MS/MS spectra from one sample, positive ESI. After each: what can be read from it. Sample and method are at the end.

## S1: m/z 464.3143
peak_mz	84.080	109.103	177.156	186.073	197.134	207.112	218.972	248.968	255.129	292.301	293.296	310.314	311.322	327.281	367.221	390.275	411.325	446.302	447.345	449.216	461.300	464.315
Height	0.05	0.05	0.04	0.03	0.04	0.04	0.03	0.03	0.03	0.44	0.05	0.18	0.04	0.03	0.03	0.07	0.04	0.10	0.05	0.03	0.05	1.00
assignment	C5H10N+	-	-	-	C15H17+	-	-	-	-	C20H38N+	-	-	-	-	-	-	-	C23H45NO5P+ (loss of H2O)	-	-	-	precursor
Annotation: A weak lead: LPE O-18:2, C23H46NO6P, [M+H]+. Eluted at 7.7 min.

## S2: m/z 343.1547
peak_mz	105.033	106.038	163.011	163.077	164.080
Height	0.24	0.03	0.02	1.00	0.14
assignment	C7H5O+	-	-	C10H11O2+	-
Annotation: Ion formula C20H23O5+; adduct and structure open. This scan alone may not settle the call. Eluted at 7.7 min.

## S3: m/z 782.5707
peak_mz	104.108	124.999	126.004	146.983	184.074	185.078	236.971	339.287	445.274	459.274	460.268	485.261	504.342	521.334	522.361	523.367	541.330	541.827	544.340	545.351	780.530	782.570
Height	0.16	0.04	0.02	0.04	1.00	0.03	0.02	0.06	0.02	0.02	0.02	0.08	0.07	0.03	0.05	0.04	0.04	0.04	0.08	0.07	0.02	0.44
assignment	C5H14NO+	-	-	-	C5H15NO4P+	-	-	-	-	-	-	-	-	-	-	-	-	-	C28H51NO7P+	-	-	precursor
Annotation: Likely the lipid PC 36:4 (C44H80NO8P, [M+H]+). Eluted at 7.5 min.

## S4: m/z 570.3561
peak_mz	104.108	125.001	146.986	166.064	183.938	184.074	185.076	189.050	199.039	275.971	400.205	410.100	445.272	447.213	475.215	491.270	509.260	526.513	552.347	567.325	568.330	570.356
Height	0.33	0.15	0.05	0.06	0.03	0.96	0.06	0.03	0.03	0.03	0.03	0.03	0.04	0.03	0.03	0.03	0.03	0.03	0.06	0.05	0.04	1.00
assignment	C5H14NO+	C2H6O4P+	C4H4O4P+	C5H13NO3P+	-	C5H15NO4P+	-	-	-	-	-	-	-	-	-	-	-	-	C30H51NO6P+ (loss of H2O)	-	-	precursor
Annotation: Likely the lipid LPC 22:5 (C30H52NO7P, [M+H]+). Eluted at 7.5 min.

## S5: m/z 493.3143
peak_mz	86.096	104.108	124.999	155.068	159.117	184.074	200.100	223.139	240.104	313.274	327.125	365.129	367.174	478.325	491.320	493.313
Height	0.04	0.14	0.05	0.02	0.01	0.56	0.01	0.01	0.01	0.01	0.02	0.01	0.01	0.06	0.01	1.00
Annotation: By mass alone: 104.108 C5H14NO+, 86.096 C5H12N+. Eluted at 7.6 min.

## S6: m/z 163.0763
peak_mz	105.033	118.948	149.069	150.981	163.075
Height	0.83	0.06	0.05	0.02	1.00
assignment	C7H5O+ (loss of C3H6O)	-	-	-	precursor
Annotation: C10H11O2+; most likely C10H10O2 as [M+H]+. No structure assigned. Eluted at 7.6 min.
Candidates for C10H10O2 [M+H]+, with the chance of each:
- Allyl benzoate, C=CCOC(=O)c1ccccc1 0.33
- Benzoylacetone, CC(=O)CC(=O)c1ccccc1 0.04
- not listed 0.63

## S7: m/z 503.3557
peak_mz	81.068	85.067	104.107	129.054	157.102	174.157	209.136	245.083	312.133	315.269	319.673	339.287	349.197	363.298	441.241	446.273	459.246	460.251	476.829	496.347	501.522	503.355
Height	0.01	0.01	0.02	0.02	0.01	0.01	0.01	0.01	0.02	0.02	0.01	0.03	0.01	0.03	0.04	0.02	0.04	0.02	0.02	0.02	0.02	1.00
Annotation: By mass alone: 157.102 C12H13+, 104.107 C5H14NO+. Eluted at 7.4 min.

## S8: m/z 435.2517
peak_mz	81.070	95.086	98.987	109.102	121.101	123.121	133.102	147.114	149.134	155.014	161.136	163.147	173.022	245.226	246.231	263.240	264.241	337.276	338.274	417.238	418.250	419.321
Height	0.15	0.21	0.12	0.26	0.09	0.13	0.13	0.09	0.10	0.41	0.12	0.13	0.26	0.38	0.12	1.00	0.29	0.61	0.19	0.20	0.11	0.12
assignment	C6H9+	C7H11+	-	C8H13+	C9H13+	-	C10H13+	-	C11H17+	-	-	-	C3H10O6P+	C18H29+	-	-	-	C21H37O3+ (loss of H3PO4)	-	-	-	-
Annotation: Ion formula C21H40O7P+; adduct and structure open. Eluted at 7.7 min.

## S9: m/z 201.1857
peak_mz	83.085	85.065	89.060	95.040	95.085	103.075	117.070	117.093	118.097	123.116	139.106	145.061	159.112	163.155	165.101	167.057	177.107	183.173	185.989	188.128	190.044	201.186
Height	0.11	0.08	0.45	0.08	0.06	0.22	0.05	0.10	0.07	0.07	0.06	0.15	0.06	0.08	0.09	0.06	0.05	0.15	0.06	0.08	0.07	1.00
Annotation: C12H25O2+; most likely C12H24O2 as [M+H]+. No structure assigned. Eluted at 7.8 min.

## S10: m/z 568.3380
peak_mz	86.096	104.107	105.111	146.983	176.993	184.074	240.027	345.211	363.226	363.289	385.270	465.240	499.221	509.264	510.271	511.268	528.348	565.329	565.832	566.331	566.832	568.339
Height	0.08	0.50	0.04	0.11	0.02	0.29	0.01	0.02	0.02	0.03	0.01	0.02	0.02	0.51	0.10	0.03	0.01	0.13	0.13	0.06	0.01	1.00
assignment	C5H12N+	C5H14NO+	-	-	-	-	-	-	-	-	-	-	-	C25H43NaO7P+ (loss of C3H9N)	C25H44NaO7P+•	-	-	-	-	-	-	precursor
Annotation: C28H52NNaO7P+; most likely C28H52NO7P as [M+Na]+. No structure assigned. Eluted at 7.4 min.

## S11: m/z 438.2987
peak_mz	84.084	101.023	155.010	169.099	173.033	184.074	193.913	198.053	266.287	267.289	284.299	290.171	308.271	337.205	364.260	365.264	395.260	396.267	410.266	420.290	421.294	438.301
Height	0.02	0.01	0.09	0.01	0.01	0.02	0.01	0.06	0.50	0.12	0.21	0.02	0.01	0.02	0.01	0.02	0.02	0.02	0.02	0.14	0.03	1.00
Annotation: Ion formula C21H45NO6P+; adduct and structure open. This scan alone may not settle the call. Eluted at 7.5 min.

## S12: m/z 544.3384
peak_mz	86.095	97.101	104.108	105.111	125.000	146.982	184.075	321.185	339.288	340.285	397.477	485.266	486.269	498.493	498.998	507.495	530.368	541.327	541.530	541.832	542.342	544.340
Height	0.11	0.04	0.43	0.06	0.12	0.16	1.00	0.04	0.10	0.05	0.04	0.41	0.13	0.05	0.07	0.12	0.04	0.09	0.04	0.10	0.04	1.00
assignment	-	C7H13+	C5H14NO+	-	-	C2H5NaO4P+	-	-	C19H40NaO3+	-	-	C23H43NaO7P+ (loss of C3H9N)	-	-	-	-	-	-	-	-	-	precursor
Annotation: Ion formula probably C26H52NNaO7P+. Likely class: Glycerophospholipids. Eluted at 7.7 min.

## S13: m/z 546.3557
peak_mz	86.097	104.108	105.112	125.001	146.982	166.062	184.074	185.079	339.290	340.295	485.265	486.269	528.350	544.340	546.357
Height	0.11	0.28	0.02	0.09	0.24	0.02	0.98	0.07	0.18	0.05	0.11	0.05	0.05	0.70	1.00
assignment	C5H12N+	C5H14NO+	-	C2H6O4P+	-	-	C5H15NO4P+	-	C21H39O3+	-	-	-	C28H51NO6P+ (loss of H2O)	-	precursor
Annotation: Likely the lipid LPC 20:3 (C28H52NO7P, [M+H]+). Eluted at 7.4 min.

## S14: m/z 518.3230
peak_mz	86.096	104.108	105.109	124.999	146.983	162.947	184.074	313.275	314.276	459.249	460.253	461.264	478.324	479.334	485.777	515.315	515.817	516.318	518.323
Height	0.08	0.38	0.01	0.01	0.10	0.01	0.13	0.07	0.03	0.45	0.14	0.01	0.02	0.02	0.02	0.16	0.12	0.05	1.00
assignment	C5H12N+	C5H14NO+	-	-	C2H5NaO4P+	-	-	C19H37O3+	-	C21H41NaO7P+ (loss of C3H9N)	-	-	-	-	-	-	-	-	precursor
Annotation: A weak lead: LPC 16:0, C24H50NO7P, [M+Na]+. Eluted at 7.3 min.

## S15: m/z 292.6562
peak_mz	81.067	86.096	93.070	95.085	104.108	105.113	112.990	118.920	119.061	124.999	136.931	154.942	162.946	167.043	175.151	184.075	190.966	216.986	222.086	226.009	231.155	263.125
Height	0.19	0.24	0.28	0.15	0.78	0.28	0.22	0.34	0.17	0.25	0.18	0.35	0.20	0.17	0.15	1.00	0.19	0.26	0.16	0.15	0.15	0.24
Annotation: By mass alone: 86.096 C5H12N+. Eluted at 7.4 min.

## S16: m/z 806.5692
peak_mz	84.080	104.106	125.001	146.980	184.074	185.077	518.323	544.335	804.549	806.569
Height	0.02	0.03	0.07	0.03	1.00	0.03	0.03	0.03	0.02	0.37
assignment	-	-	C2H6O4P+	-	C5H15NO4P+	-	-	-	-	precursor
Annotation: C46H81NO8P+; most likely C46H80NO8P as [M+H]+. No structure assigned. Likely class: Glycerophospholipids. Eluted at 7.4 min.

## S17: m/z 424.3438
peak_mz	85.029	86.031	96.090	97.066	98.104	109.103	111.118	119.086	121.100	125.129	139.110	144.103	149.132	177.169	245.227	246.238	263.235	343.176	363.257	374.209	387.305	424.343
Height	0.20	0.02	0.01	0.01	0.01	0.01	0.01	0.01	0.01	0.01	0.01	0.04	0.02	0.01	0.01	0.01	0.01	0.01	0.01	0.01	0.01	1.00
assignment	C4H5O2+	-	-	-	-	-	C8H15+	-	-	-	-	C7H14NO2+	C11H17+	-	C18H29+	-	-	-	-	-	-	precursor
Annotation: Ion formula C25H46NO4+; adduct and structure open. This scan alone may not settle the call. Eluted at 7.4 min.

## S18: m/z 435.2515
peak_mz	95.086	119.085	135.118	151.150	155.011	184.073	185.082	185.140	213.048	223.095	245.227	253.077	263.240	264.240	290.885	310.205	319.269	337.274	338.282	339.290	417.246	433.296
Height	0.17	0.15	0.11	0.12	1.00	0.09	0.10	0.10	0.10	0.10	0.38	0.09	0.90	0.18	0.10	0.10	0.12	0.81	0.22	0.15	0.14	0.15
assignment	C7H11+	-	C10H15+	C11H19+	C3H8O5P+	-	C9H13O4+	-	-	-	C18H29+	-	-	-	-	-	-	C21H37O3+ (loss of H3PO4)	-	C21H39O3+ (loss of HO4P)	-	-
Annotation: A weak lead: LPA 18:2, C21H39O7P, [M+H]+. Eluted at 7.7 min.

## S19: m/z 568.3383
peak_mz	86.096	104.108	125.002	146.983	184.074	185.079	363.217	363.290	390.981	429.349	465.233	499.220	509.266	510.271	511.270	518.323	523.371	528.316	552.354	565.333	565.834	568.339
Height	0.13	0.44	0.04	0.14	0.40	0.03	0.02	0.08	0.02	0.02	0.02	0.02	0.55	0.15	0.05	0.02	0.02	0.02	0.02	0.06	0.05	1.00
assignment	C5H12N+	C5H14NO+	-	C2H5NaO4P+	-	-	-	-	-	-	-	-	C25H43NaO7P+ (loss of C3H9N)	-	-	-	-	-	-	-	-	precursor
Annotation: C28H52NNaO7P+; most likely C28H52NO7P as [M+Na]+. No structure assigned. Likely class: Glycerophospholipids. Eluted at 7.4 min.

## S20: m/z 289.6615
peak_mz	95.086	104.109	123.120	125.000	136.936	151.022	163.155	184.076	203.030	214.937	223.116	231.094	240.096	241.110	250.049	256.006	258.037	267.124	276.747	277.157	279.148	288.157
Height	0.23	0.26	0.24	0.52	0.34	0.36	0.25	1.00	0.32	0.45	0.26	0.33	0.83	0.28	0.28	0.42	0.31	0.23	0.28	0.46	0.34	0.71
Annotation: Unknown. Eluted at 7.5 min.

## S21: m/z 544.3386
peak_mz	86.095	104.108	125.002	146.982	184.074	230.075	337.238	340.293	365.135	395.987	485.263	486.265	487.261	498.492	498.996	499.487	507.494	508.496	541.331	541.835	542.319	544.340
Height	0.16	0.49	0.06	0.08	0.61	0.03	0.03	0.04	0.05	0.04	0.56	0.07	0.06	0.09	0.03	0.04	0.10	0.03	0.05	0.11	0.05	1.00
assignment	-	C5H14NO+	-	C2H5NaO4P+	-	-	-	-	-	-	C23H43NaO7P+ (loss of C3H9N)	-	-	-	-	-	-	-	-	-	-	precursor
Annotation: Ion formula probably C26H52NNaO7P+. Likely class: Glycerophospholipids. Eluted at 7.6 min.

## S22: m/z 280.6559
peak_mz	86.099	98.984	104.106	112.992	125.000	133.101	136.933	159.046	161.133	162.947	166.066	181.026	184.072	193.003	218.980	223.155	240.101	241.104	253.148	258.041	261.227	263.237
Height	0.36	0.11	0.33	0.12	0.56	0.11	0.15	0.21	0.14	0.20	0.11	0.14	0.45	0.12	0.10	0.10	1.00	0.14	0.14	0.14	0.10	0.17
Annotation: Reads as inorganic or metal-containing ion. This scan alone may not settle the call. Eluted at 7.4 min.

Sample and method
Species: Homo sapiens
Mass spectrometer: maXis 4G
Preparation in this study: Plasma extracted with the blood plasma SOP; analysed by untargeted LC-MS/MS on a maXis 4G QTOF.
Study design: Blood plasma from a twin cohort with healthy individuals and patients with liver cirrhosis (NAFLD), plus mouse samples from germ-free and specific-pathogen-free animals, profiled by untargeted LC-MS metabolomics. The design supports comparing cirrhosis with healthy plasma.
Clinical group: liver cirrhosis
Material: blood plasma
Project: Nobel twin study blood plasma
